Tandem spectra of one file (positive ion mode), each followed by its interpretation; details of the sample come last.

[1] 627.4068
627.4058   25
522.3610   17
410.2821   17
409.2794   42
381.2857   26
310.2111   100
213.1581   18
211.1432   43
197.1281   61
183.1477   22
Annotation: Ion C30H55N6O8+, likely [M+H]+ of C30H54N6O8; structure open. Confidence 0.90. RT = 3.6 min.
Annotated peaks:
  627.4058 precursor
  211.1432 C11H19N2O2+
  197.1281 C10H17N2O2+

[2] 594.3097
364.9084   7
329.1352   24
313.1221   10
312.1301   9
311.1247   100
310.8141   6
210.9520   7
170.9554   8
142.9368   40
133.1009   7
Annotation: Low-mass fragments fit 133.1009 C10H13+. RT = 6.3 min

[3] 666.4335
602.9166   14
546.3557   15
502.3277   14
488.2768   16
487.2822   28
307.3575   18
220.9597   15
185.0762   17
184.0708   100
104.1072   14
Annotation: Ion formula probably C33H65NO10P+. RT = 7.4 min

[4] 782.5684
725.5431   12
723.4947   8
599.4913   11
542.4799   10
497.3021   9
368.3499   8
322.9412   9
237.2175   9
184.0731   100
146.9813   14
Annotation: Ion C44H81NO8P+, likely [M+H]+ of C44H80NO8P; structure open. Likely class: Glycerophospholipids. Confidence 0.90. RT = 7.5 min.
Annotated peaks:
  725.5431 C42H78O7P+ (loss of C2H3NO)
  723.4947 C41H72O8P+ (loss of C3H9N)
  542.4799 C32H64NO5+
  497.3021 C27H46O6P+
  368.3499 C23H46NO2+

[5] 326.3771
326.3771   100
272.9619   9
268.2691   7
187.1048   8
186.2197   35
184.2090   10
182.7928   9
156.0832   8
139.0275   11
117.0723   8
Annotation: The ion is C22H48N+. RT = 7.6 min

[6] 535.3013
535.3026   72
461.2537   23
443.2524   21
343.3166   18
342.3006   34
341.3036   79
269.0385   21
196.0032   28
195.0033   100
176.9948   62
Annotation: Tentatively the lipid LPG 18:0 (C24H49O9P, [M+Na]+). RT = 7.7 min

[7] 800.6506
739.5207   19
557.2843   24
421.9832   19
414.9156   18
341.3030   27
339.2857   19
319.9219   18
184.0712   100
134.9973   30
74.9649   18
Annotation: Ion formula probably C46H91NO7P+. This scan alone may not settle the call. Much of the strong signal is not assigned to this ion. RT = 7.8 min

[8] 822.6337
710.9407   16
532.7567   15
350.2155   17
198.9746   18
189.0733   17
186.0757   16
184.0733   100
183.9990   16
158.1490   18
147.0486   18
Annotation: Ion formula probably C48H89NO7P+. This scan alone may not settle the call. RT = 8.6 min

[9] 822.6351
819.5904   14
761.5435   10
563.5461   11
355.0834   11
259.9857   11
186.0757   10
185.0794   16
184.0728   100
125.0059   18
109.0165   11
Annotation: Ion C48H89NO7P+, likely [M+H]+ of C48H88NO7P; structure open. Confidence 0.74. RT = 8.7 min.
Annotated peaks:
  563.5461 C40H69N+•
  109.0165 C5H3NO2+•

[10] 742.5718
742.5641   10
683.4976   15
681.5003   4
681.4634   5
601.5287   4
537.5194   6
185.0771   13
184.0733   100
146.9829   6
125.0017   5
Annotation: Likely the lipid PC O-34:3 (C42H80NO7P, [M+H]+). Confidence 0.73. RT = 8.9 min.
Annotated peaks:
  683.4976 C39H72O7P+ (loss of C3H9N)
  601.5287 C36H74O4P+

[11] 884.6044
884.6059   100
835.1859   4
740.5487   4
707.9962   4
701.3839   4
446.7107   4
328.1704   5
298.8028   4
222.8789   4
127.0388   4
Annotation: The ion is C46H87NNaO13+. Another ion of the same compound would help confirm this. RT = 10.4 min

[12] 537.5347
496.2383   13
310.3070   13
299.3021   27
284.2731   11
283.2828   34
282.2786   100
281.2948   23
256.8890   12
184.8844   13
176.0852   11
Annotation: Ion formula probably C34H69N2O2+. Much of the strong signal is not assigned to this ion. RT = 10.5 min

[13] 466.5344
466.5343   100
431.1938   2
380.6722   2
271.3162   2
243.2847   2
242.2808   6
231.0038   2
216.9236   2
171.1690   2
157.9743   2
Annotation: Ion formula probably C32H68N+. RT = 12.5 min

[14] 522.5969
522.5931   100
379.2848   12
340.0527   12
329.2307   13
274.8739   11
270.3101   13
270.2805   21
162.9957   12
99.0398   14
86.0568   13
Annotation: Ion formula probably C36H76N+. RT = 12.9 min

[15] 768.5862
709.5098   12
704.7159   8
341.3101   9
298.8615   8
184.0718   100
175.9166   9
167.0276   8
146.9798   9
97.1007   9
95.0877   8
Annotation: Ion formula probably C44H83NO7P+. Likely class: Glycerophospholipids. Confidence 0.74. RT = 13.3 min.
Annotated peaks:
  97.1007 C7H13+

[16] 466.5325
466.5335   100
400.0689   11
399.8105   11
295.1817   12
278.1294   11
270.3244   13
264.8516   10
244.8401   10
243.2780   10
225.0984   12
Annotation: Ion formula probably C32H68N+. This scan alone may not settle the call. Much of the strong signal is not assigned to this ion. RT = 13.3 min

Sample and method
Species: Homo sapiens
Mass spectrometer: maXis
Sample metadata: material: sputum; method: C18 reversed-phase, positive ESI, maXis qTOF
Data set: Cross Sectional CF Sputum Samples
